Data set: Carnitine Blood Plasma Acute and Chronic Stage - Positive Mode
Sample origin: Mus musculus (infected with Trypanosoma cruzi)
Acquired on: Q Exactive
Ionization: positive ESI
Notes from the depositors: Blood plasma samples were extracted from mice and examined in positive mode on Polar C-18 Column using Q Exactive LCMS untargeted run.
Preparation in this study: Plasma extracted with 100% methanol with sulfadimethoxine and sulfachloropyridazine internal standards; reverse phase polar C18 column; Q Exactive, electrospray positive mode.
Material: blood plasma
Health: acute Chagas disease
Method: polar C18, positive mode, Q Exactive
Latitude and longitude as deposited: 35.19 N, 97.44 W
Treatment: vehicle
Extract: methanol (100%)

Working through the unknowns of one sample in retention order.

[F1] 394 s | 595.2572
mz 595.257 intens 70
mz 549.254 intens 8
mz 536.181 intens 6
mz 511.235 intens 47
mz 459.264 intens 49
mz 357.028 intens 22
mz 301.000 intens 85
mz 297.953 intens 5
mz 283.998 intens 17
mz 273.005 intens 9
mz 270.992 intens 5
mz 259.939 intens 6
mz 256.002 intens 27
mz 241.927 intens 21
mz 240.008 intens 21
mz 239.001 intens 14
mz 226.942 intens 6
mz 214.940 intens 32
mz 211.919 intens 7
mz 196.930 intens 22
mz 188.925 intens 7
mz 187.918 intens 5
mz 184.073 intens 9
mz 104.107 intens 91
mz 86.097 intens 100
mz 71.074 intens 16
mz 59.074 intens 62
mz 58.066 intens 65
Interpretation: By mass alone: 104.107 C5H14NO+, 86.097 C5H12N+, 58.066 C3H8N+. Often a marker: 104.107 (choline); isomers are possible.

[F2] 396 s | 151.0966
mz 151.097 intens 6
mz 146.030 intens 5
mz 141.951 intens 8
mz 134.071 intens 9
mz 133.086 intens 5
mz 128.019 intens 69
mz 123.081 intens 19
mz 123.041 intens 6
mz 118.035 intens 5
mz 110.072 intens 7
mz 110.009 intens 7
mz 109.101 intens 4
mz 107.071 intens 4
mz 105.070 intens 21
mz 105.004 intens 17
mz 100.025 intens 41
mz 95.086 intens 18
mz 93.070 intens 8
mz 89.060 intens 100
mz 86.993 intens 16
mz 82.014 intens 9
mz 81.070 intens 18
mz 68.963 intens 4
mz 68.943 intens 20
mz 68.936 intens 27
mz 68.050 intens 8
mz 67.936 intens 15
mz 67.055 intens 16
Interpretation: Likely Triethylene glycol, OCCOCCOCCO (C6H14O4, [M+H]+). Much of the strong signal is not assigned to this ion.

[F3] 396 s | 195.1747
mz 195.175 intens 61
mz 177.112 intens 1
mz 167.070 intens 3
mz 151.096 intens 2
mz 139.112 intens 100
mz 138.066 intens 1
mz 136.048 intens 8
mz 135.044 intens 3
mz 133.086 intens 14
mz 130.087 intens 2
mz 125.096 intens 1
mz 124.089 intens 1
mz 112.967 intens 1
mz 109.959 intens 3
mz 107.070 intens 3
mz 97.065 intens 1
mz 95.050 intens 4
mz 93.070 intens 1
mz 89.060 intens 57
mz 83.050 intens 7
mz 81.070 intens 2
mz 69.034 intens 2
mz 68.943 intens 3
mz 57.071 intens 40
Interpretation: C13H23O+; most likely C13H22O as [M+H]+. No structure assigned. Estimated probability 0.86.
Assigned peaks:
- 195.175: C13H23O+ precursor
- 139.112: C9H15O+ (loss of C4H8)
- 83.050: C5H7O+
- 57.071: C4H9+

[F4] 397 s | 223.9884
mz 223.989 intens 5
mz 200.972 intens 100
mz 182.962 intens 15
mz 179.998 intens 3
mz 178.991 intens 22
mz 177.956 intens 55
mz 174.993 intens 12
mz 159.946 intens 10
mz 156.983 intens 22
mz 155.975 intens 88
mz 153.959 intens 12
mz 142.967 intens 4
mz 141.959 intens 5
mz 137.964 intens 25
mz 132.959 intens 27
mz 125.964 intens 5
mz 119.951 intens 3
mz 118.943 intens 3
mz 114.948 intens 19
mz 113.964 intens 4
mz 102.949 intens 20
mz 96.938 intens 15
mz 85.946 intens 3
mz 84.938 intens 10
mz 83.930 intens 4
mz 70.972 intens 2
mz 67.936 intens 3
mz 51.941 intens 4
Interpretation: Reads as inorganic or metal-containing ion. Estimated probability 0.80.

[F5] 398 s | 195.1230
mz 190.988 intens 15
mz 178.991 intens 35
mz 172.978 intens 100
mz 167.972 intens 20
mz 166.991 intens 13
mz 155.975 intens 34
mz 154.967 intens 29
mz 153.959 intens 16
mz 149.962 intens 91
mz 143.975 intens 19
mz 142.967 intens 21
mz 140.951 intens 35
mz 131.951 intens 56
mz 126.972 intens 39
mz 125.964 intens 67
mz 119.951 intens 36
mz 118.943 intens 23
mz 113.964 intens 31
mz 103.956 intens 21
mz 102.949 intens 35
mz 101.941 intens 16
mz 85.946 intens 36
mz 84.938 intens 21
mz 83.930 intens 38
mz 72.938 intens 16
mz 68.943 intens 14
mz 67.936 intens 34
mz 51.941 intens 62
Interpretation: Reads as inorganic or metal-containing ion. Estimated probability 0.80.

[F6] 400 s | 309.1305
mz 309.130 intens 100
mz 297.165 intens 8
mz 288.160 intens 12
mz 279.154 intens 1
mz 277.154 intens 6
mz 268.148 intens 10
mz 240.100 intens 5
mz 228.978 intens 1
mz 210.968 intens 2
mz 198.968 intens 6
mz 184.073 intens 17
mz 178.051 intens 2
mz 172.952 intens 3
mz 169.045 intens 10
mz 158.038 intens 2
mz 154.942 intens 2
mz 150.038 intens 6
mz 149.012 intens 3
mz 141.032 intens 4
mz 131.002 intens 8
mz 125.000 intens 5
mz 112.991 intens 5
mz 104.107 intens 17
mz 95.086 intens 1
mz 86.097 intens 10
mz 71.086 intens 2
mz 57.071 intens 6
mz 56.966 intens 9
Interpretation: By mass alone: 104.107 C5H14NO+, 95.086 C7H11+, 86.097 C5H12N+, 71.086 C5H11+, 57.071 C4H9+. Often a marker: 104.107 (choline); isomers are possible.

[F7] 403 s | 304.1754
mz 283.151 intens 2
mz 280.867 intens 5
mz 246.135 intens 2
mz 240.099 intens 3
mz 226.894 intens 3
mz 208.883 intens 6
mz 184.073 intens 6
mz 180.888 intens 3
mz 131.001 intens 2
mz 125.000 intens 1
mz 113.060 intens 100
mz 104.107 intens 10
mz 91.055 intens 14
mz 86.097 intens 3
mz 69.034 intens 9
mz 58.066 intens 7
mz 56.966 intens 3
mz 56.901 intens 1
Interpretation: Likely C=C(C)C(=O)OCCOCCOCCOC(=O)C(=C)C (C14H22O6, [M+NH4]+). Estimated probability 0.72.
Assigned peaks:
- 113.060: C6H9O2+
- 91.055: C7H7+
- 69.034: C4H5O+
Ranked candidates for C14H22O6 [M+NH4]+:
- 72% C=C(C)C(=O)OCCOCCOCCOC(=O)C(=C)C
- 28% none of these

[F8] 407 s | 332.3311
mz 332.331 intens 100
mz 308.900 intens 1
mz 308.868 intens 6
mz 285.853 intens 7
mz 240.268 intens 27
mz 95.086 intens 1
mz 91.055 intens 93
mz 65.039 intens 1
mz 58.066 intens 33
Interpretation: [M]+ of C23H42N; a weak lead is Benzyl-dimethyl-tetradecylammonium, CCCCCCCCCCCCCC[N+](C)(C)Cc1ccccc1 or something close to it. Likely class: Benzene and substituted derivatives. Estimated probability 0.65.
Assigned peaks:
- 332.331: C23H42N+ precursor
- 240.268: C16H34N+ (loss of C7H8)
- 91.055: C7H7+
- 58.066: C3H8N+
Ranked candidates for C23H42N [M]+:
- 65% Benzyl-dimethyl-tetradecylammonium, CCCCCCCCCCCCCC[N+](C)(C)Cc1ccccc1
- 35% none of these

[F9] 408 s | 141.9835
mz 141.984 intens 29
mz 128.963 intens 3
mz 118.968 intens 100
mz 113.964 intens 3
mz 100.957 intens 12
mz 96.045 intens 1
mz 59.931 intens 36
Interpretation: Reads as inorganic or metal-containing ion. This scan alone may not settle the call. Estimated probability 0.74.

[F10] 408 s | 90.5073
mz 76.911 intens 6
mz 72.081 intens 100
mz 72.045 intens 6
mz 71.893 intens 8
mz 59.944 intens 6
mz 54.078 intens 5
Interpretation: Unassigned.

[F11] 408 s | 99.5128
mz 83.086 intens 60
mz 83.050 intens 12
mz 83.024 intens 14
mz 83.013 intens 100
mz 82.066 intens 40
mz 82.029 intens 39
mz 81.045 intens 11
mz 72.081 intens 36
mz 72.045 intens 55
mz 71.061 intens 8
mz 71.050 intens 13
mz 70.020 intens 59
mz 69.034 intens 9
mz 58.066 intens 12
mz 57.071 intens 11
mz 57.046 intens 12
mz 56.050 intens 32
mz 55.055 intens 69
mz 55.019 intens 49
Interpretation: No confident match or formula.

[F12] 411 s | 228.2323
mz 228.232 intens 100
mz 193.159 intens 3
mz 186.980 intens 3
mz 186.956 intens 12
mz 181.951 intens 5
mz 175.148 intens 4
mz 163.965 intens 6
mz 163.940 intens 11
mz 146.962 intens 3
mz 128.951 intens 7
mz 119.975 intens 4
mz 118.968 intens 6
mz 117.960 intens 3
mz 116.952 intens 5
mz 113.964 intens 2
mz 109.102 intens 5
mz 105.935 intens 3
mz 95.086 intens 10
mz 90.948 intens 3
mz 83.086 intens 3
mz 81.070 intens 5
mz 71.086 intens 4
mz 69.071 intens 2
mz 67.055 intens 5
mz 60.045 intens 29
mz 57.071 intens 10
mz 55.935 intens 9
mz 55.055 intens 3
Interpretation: C14H30NO+; most likely C14H29NO as [M+H]+. No structure assigned.

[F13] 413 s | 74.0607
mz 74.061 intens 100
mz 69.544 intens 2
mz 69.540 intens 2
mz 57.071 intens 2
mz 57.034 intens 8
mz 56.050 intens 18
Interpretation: Tentative composition C3H8NO+. Estimated probability 0.89.
Assigned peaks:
- 74.061: C3H8NO+ precursor
- 57.034: C3H5O+ (loss of NH3)
- 56.050: C3H6N+ (loss of H2O)
Ranked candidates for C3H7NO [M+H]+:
- 15% 2-aminoprop-2-en-1-ol, C=C(N)CO
- 11% N-Methylacetamide, CNC(C)=O
- 9% Propanamide, CCC(N)=O
- 8% 3-aminoprop-2-en-1-ol, NC=CCO
- 7% Aminoacetone, CC(=O)CN
- 50% none of these

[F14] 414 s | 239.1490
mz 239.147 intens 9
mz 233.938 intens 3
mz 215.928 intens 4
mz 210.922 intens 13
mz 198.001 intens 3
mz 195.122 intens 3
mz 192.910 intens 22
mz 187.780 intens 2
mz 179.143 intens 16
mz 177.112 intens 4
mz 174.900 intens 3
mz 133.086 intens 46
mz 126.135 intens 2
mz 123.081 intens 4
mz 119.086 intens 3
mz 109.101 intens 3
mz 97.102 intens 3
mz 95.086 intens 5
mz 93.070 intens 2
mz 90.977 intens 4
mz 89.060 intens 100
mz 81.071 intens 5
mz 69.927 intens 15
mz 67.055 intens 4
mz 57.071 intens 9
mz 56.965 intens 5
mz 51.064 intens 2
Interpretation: Likely pentaethylene glycol, OCCOCCOCCOCCOCCO (C10H22O6, [M+H]+). Likely class: Organooxygen compounds. Estimated probability 0.88.
Assigned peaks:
- 133.086: C6H13O3+
- 95.086: C7H11+
- 89.060: C4H9O2+
- 81.071: C6H9+
- 67.055: C5H7+
- 57.071: C4H9+
Ranked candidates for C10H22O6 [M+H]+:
- 88% pentaethylene glycol, OCCOCCOCCOCCOCCO
- 12% none of these

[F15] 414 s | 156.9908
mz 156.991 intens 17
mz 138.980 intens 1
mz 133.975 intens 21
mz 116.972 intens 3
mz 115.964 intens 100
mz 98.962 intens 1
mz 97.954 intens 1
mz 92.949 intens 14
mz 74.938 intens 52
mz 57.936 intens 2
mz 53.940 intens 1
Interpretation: Reads as inorganic or metal-containing ion. Estimated probability 0.80.

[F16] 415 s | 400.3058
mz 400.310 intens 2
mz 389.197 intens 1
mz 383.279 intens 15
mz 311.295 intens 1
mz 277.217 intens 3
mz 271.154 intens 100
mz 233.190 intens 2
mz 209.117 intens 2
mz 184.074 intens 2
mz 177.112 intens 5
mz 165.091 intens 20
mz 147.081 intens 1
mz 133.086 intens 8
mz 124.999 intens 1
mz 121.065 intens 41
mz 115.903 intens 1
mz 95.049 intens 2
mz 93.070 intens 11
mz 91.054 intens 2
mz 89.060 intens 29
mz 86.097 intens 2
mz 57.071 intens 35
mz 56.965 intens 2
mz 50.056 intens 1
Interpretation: Likely Triton X-45(n=4), CC(C)(C)CC(C)(C)c1ccc(OCCOCCOCCOCCO)cc1 (C22H38O5, [M+NH4]+). Likely class: Benzene and substituted derivatives. Estimated probability 0.79.
Assigned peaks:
- 400.310: C22H42NO5+ precursor
- 383.279: C22H39O5+ (loss of NH3)
- 271.154: C14H23O5+
- 165.091: C10H13O2+
- 121.065: C8H9O+
- 93.070: C7H9+
- 57.071: C4H9+
Ranked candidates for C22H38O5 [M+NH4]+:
- 79% Triton X-45(n=4), CC(C)(C)CC(C)(C)c1ccc(OCCOCCOCCOCCO)cc1
- 21% none of these

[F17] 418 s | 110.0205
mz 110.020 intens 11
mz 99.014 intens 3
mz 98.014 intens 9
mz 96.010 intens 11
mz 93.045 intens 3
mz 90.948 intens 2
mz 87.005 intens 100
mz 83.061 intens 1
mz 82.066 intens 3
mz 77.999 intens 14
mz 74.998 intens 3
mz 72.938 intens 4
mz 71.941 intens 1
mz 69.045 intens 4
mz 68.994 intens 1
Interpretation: Likely magnesium adduct ion: MgC2H4N3O+. This scan alone may not settle the call. Estimated probability 0.90.

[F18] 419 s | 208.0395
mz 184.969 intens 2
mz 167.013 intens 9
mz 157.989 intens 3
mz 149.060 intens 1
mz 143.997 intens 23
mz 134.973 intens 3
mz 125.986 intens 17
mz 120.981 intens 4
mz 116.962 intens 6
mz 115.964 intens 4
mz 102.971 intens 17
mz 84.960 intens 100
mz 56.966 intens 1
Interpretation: Likely calcium adduct ion: CaC7H10N3O2+. Estimated probability 0.80.

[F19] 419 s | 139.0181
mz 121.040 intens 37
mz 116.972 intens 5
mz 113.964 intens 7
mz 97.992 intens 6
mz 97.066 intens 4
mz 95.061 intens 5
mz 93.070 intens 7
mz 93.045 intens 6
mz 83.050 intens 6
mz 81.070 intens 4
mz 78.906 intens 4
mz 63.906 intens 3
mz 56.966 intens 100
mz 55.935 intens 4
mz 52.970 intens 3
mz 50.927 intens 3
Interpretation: Likely calcium adduct ion: CaC4H7N2O+. This scan alone may not settle the call. Estimated probability 0.90.
